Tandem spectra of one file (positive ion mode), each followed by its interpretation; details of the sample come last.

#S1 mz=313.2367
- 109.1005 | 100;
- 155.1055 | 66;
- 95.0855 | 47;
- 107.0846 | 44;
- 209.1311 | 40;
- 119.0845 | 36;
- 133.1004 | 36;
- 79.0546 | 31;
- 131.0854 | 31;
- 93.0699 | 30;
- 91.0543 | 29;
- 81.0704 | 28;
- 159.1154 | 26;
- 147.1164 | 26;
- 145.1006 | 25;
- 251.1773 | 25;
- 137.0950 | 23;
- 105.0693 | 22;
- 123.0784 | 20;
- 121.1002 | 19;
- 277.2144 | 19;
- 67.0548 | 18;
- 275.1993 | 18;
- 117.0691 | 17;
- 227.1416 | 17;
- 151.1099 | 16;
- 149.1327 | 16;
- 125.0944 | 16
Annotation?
Assigned ions: 155.1055 C9H15O2+, 109.1005 C8H13+, 107.0846 C8H11+, 95.0855 C7H11+. A weak lead: FA 18:2;O2, C18H32O4, [M+H]+. Confidence 0.57. RT = 271 s

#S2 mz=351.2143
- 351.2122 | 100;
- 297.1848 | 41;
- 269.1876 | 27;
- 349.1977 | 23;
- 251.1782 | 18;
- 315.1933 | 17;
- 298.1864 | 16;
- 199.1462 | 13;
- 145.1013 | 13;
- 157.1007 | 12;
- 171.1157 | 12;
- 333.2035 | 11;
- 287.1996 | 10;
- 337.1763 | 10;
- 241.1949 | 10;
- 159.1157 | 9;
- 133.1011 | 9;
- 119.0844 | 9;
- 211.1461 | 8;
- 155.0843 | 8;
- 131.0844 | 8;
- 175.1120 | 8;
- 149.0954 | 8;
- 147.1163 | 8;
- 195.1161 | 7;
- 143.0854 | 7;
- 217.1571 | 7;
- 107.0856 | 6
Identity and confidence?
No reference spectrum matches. No confident formula. Precursor loses H2O to 333.2035, 2 H2O to 315.1933. Fragments with one fitting formula: 171.1157 C13H15+, 159.1157 C12H15+, 157.1007 C12H13+, 155.0843 C12H11+, 149.0954 C10H13O+, 147.1163 C11H15+, 131.0844 C10H11+, 119.0844 C9H11+. RT = 274 s

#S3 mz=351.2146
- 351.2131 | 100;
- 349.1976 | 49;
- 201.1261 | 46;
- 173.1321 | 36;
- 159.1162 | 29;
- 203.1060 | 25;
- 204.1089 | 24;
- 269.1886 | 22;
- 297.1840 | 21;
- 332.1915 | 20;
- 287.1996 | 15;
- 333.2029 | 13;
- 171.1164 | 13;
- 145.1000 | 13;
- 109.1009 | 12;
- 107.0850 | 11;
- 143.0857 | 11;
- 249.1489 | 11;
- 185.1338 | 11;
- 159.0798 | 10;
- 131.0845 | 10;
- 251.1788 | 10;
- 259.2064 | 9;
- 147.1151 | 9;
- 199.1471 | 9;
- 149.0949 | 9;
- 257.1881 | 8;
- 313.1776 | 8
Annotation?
Best ion formula, uncertain: C20H31O5+. Confidence 0.54. RT = 276 s

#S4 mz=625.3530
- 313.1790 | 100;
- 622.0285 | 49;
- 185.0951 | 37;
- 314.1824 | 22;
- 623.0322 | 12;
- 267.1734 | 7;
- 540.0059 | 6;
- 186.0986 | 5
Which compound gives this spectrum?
Assigned ions: 313.1790 C20H25O3+, 267.1734 C19H23O+, 185.0951 C13H13O+. Best ion formula, uncertain: C40H49O6+. Confidence 0.74. RT = 278 s

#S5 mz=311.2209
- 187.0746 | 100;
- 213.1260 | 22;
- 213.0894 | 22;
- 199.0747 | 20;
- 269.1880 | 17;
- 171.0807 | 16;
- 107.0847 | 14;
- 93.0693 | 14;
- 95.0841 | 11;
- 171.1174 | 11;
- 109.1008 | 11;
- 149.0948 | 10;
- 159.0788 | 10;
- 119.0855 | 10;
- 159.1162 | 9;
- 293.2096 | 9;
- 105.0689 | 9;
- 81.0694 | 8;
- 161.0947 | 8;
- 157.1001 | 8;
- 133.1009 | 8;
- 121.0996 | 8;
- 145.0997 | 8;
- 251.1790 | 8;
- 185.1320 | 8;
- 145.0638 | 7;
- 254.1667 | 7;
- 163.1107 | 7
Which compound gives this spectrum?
Best ion formula, uncertain: C18H31O4+. Much of the strong signal is not assigned to this ion. RT = 283 s

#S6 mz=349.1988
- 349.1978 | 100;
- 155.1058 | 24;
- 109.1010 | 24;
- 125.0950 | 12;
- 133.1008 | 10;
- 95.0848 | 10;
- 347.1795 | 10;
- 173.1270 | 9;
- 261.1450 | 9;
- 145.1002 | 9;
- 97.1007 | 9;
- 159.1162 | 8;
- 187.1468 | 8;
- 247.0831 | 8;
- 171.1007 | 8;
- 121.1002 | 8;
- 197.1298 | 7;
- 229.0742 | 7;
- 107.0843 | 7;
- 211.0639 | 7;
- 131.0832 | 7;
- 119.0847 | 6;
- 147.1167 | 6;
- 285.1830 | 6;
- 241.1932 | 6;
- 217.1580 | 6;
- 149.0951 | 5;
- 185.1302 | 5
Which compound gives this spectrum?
Best ion formula, uncertain: C20H29O5+. Confidence 0.53. RT = 287 s

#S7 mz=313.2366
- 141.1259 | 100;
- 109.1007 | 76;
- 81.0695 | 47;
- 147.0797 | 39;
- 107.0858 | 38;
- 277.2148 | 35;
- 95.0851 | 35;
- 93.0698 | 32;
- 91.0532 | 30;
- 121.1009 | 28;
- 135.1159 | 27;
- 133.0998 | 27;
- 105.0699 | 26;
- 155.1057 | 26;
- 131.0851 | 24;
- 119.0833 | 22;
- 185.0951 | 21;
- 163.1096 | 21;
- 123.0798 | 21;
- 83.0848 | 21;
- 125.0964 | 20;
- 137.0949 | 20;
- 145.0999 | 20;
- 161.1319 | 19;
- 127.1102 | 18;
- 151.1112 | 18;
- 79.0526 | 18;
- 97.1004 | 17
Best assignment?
Best ion formula, uncertain: C18H33O4+. Another ion of the same compound would help confirm this. Confidence 0.86. RT = 288 s

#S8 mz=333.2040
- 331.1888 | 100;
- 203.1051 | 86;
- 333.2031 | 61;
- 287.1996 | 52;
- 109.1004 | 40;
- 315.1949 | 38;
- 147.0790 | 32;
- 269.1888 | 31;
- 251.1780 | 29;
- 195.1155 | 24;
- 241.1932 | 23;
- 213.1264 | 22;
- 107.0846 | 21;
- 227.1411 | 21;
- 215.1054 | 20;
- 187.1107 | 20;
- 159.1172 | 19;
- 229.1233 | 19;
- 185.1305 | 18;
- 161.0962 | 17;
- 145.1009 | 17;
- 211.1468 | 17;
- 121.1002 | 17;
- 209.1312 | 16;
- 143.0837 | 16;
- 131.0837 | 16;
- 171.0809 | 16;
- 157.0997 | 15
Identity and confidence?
Main product ions: 287.1996 C19H27O2+, 269.1888 C19H25O+, 251.1780 C19H23+, 203.1051 C13H15O2+, 147.0790 C10H11O+, 109.1004 C8H13+. Ion C20H29O4+, likely [M+H]+ of C20H28O4; structure open. Confidence 0.88. RT = 290 s

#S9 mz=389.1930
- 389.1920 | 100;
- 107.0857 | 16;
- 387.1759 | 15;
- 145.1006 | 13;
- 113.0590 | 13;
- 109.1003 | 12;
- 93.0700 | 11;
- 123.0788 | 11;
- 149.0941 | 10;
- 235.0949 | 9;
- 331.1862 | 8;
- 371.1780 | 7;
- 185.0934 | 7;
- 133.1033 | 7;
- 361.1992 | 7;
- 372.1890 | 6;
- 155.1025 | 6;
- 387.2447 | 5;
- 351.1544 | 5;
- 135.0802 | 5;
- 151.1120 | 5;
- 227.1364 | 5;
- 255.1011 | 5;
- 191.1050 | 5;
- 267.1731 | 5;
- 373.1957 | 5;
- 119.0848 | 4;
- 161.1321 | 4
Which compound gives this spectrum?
Best ion formula, uncertain: C20H30NaO6+. Confidence 0.69. RT = 292 s

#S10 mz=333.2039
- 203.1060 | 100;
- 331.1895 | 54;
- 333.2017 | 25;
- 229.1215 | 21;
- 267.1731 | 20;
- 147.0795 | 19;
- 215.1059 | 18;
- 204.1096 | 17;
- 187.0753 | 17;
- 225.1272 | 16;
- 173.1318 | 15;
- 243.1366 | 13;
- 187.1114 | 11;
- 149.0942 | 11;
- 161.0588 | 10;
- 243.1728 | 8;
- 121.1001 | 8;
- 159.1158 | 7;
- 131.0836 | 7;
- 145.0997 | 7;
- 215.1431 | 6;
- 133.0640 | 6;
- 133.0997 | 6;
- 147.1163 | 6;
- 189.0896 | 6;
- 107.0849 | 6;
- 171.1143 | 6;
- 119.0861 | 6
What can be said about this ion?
Ion C20H29O4+, likely [M+H]+ of C20H28O4; structure open. This scan alone may not settle the call. Confidence 0.76. RT = 293 s

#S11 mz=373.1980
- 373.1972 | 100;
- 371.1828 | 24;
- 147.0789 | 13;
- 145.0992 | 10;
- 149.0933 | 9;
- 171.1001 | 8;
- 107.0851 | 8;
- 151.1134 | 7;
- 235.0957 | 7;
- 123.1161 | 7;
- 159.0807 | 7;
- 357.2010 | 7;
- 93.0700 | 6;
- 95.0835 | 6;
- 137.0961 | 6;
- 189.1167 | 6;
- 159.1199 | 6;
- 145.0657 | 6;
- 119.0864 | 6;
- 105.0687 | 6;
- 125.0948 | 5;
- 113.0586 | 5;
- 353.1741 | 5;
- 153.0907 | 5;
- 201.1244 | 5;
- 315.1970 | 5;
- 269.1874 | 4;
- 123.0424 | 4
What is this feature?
Best ion formula, uncertain: C20H30NaO5+. Confidence 0.66. RT = 294 s

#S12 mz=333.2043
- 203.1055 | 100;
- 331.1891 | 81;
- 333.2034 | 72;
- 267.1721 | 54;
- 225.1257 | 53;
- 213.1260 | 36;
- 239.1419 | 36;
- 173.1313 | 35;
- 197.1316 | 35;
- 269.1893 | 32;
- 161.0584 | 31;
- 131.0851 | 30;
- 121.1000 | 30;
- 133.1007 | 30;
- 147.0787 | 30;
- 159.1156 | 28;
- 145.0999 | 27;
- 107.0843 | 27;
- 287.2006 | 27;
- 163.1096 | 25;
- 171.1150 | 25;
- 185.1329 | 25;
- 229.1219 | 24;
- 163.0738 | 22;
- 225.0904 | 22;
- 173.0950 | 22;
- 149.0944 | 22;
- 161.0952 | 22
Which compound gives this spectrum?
Ion C20H29O4+, likely [M+H]+ of C20H28O4; structure open. This scan alone may not settle the call. Confidence 0.77. RT = 295 s

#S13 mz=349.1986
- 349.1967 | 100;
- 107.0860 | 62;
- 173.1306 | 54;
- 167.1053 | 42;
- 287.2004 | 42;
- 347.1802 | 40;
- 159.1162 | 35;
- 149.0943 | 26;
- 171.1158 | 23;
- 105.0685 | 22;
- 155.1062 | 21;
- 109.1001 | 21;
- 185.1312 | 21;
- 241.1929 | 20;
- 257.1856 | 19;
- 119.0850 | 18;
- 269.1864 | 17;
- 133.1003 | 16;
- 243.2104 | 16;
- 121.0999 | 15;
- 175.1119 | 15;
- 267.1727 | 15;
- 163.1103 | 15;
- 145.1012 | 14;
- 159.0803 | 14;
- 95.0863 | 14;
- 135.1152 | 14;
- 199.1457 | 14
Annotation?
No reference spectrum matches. No confident formula. Fragments with one fitting formula: 171.1158 C13H15+, 159.1162 C12H15+, 155.1062 C9H15O2+, 119.0850 C9H11+, 109.1001 C8H13+. RT = 295 s

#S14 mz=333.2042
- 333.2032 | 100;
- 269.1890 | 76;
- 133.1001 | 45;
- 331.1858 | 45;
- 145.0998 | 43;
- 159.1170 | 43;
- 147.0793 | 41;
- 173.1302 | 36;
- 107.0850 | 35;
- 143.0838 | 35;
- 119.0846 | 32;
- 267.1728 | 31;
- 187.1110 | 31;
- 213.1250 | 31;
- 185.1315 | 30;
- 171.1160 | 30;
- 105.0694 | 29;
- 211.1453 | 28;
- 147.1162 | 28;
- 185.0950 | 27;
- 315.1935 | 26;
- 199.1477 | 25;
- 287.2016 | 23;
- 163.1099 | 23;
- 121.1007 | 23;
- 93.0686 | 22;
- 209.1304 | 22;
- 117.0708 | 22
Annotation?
Fragments: 269.1890 C19H25O+, 267.1728 C19H23O+, 147.0793 C10H11O+, 143.0838 C11H11+, 119.0846 C9H11+, 107.0850 C8H11+. Ion C20H29O4+, likely [M+H]+ of C20H28O4; structure open. Confidence 0.82. RT = 296 s

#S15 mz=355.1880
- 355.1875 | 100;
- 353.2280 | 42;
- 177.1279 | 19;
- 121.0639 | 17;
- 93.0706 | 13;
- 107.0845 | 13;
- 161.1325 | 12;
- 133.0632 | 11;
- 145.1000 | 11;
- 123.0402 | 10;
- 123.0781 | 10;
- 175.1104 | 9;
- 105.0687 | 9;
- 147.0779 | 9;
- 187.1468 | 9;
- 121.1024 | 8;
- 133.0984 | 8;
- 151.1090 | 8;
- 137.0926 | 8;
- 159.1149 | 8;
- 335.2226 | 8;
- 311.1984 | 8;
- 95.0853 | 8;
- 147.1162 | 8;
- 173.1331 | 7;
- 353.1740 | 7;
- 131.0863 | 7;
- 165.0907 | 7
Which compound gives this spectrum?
Best ion formula, uncertain: C20H28NaO4+. Another ion of the same compound would help confirm this. Confidence 0.78. RT = 299 s

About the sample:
Source: Mus musculus
Mass spectrometer: maXis
Preparation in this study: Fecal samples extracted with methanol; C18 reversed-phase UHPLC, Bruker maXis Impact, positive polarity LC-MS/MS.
Material: feces
Method: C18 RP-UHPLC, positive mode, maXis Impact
Extract: methanol
Study: SEED Mouse Fecal
Keywords: mouse, fecal, SEED
Accession: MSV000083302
